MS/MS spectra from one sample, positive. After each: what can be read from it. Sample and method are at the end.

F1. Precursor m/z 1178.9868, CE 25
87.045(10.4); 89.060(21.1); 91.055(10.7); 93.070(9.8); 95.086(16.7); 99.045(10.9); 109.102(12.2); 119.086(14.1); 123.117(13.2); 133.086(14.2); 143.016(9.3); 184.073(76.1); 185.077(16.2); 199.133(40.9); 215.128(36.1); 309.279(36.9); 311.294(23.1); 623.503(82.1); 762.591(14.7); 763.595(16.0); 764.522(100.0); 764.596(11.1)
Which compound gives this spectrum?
Fragments with one fitting formula: 109.102 C8H13+, 99.045 C5H7O2+, 95.086 C7H11+, 93.070 C7H9+, 91.055 C7H7+, 89.060 C4H9O2+, 87.045 C4H7O2+.

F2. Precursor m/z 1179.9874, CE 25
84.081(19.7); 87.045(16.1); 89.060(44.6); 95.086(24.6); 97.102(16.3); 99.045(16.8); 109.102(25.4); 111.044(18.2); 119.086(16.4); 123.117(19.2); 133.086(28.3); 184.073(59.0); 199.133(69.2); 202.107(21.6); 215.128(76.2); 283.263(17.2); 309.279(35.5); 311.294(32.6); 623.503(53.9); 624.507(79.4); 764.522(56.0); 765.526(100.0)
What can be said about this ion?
Fragments with one fitting formula: 111.044 C6H7O2+, 109.102 C8H13+, 99.045 C5H7O2+, 97.102 C7H13+, 95.086 C7H11+, 89.060 C4H9O2+, 87.045 C4H7O2+, 84.081 C5H10N+.

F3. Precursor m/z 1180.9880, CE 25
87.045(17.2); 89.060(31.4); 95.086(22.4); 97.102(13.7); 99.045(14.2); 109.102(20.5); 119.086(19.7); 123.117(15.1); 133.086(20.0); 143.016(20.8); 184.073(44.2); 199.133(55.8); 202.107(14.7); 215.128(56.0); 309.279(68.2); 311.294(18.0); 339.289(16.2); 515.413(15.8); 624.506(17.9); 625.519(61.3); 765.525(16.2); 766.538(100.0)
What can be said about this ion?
Fragments with one fitting formula: 109.102 C8H13+, 99.045 C5H7O2+, 97.102 C7H13+, 95.086 C7H11+, 89.060 C4H9O2+, 87.045 C4H7O2+.

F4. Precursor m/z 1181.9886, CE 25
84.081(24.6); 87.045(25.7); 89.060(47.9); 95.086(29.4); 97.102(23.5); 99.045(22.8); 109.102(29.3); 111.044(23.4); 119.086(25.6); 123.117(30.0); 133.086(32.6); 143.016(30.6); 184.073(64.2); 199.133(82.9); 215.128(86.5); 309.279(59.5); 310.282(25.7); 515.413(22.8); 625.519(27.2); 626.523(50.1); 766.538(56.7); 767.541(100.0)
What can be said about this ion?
Fragments with one fitting formula: 111.044 C6H7O2+, 109.102 C8H13+, 99.045 C5H7O2+, 97.102 C7H13+, 95.086 C7H11+, 89.060 C4H9O2+, 87.045 C4H7O2+, 84.081 C5H10N+.

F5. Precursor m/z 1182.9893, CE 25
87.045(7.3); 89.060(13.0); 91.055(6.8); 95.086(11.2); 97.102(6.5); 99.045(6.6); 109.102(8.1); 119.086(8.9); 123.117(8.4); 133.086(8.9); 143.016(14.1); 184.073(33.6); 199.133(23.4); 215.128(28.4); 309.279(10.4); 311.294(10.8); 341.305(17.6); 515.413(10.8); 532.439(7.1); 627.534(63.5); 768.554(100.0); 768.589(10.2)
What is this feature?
Fragments with one fitting formula: 109.102 C8H13+, 99.045 C5H7O2+, 97.102 C7H13+, 95.086 C7H11+, 91.055 C7H7+, 89.060 C4H9O2+, 87.045 C4H7O2+.

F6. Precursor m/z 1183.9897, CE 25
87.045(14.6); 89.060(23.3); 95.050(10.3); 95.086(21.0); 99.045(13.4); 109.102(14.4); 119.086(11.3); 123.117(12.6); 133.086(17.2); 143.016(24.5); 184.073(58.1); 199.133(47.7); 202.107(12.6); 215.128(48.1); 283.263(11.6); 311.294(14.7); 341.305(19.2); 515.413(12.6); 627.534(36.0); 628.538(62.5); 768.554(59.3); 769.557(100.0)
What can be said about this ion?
Fragments with one fitting formula: 109.102 C8H13+, 99.045 C5H7O2+, 95.086 C7H11+, 95.050 C6H7O+, 89.060 C4H9O2+, 87.045 C4H7O2+.

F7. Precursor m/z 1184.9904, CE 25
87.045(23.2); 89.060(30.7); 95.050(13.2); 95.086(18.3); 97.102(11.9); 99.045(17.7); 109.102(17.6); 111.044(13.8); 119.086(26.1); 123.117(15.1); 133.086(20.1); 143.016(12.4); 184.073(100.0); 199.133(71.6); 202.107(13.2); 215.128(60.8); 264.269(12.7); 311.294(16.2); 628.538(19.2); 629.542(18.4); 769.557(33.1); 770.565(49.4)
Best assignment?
Fragments with one fitting formula: 111.044 C6H7O2+, 109.102 C8H13+, 99.045 C5H7O2+, 97.102 C7H13+, 95.086 C7H11+, 95.050 C6H7O+, 89.060 C4H9O2+, 87.045 C4H7O2+.

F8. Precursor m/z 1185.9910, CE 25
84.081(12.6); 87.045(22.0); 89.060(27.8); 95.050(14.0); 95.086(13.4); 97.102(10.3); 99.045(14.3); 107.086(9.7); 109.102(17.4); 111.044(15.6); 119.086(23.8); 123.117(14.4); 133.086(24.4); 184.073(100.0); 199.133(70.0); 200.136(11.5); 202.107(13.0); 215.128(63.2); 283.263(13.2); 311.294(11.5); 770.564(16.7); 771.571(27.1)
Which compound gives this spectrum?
Fragments with one fitting formula: 111.044 C6H7O2+, 109.102 C8H13+, 107.086 C8H11+, 99.045 C5H7O2+, 97.102 C7H13+, 95.086 C7H11+, 95.050 C6H7O+, 89.060 C4H9O2+, 87.045 C4H7O2+, 84.081 C5H10N+.

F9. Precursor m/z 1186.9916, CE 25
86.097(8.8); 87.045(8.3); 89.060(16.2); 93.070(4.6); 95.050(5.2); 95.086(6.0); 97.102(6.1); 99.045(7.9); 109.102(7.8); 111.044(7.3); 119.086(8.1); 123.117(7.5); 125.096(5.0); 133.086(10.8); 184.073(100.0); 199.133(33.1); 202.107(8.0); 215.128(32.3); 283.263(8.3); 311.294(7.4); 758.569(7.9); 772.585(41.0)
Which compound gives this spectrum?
Fragments with one fitting formula: 111.044 C6H7O2+, 109.102 C8H13+, 99.045 C5H7O2+, 97.102 C7H13+, 95.086 C7H11+, 95.050 C6H7O+, 89.060 C4H9O2+, 87.045 C4H7O2+, 86.097 C5H12N+.

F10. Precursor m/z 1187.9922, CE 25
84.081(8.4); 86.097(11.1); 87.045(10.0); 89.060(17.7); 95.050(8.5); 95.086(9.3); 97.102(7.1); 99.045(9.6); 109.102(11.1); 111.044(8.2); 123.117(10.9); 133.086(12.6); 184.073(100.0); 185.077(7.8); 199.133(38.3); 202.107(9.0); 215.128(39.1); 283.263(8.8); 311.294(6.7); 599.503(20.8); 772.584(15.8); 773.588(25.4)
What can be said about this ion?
Fragments with one fitting formula: 111.044 C6H7O2+, 109.102 C8H13+, 99.045 C5H7O2+, 97.102 C7H13+, 95.086 C7H11+, 95.050 C6H7O+, 89.060 C4H9O2+, 87.045 C4H7O2+, 86.097 C5H12N+, 84.081 C5H10N+.

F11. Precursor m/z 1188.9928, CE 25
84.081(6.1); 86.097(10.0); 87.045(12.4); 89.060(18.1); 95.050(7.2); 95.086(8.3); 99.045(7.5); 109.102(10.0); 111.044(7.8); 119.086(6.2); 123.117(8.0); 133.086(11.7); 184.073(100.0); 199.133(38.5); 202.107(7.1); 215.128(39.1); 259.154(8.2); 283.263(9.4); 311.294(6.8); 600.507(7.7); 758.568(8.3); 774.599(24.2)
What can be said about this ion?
Fragments with one fitting formula: 111.044 C6H7O2+, 109.102 C8H13+, 99.045 C5H7O2+, 95.086 C7H11+, 95.050 C6H7O+, 89.060 C4H9O2+, 87.045 C4H7O2+, 86.097 C5H12N+, 84.081 C5H10N+.

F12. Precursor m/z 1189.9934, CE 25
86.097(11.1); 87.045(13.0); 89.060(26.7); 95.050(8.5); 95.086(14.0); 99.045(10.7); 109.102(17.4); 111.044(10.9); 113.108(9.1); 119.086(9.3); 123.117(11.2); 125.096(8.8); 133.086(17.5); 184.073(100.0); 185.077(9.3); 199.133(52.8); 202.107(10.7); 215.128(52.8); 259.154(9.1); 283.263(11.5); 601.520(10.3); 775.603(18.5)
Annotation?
Fragments with one fitting formula: 111.044 C6H7O2+, 109.102 C8H13+, 99.045 C5H7O2+, 95.086 C7H11+, 95.050 C6H7O+, 89.060 C4H9O2+, 87.045 C4H7O2+, 86.097 C5H12N+.

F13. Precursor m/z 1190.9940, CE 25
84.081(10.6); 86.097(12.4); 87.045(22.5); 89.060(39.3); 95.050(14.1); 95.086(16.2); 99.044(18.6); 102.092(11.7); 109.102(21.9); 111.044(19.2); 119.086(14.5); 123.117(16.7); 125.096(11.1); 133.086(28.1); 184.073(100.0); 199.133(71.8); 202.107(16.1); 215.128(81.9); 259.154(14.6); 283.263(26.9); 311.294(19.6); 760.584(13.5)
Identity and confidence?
Fragments with one fitting formula: 111.044 C6H7O2+, 109.102 C8H13+, 102.092 C5H12NO+, 99.044 C5H7O2+, 95.086 C7H11+, 95.050 C6H7O+, 89.060 C4H9O2+, 87.045 C4H7O2+, 86.097 C5H12N+, 84.081 C5H10N+.

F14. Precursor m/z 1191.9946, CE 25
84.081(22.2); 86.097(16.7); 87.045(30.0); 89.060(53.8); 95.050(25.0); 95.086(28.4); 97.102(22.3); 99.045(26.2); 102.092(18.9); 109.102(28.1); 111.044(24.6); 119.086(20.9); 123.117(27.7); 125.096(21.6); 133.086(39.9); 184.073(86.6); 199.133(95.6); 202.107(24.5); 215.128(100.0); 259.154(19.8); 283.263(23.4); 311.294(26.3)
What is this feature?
Fragments with one fitting formula: 111.044 C6H7O2+, 109.102 C8H13+, 102.092 C5H12NO+, 99.045 C5H7O2+, 97.102 C7H13+, 95.086 C7H11+, 95.050 C6H7O+, 89.060 C4H9O2+, 87.045 C4H7O2+, 86.097 C5H12N+, 84.081 C5H10N+.

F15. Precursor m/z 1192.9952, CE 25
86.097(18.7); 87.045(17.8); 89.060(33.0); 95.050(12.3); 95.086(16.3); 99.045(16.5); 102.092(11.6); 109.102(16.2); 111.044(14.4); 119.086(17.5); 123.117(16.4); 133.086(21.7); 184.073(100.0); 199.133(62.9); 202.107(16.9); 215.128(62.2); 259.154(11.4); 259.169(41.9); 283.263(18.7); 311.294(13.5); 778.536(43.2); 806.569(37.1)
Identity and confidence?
Fragments with one fitting formula: 111.044 C6H7O2+, 109.102 C8H13+, 102.092 C5H12NO+, 99.045 C5H7O2+, 95.086 C7H11+, 95.050 C6H7O+, 89.060 C4H9O2+, 87.045 C4H7O2+, 86.097 C5H12N+.

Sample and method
Species: Mus musculus
Instrument: Thermo Q Exactive Plus Orbitrap
Preparation in this study: Liver homogenized in water, extracted with CHCl3/MeOH with internal standards, phase separation with ammonium acetate; direct infusion ESI positive on Q Exactive Plus, LipidXplorer quantification.
Material: liver
Treatment: vehicle (PBS)
Time: 12 weeks
Sample: sample source: Liver; chromatography: None (Direct infusion)
Project: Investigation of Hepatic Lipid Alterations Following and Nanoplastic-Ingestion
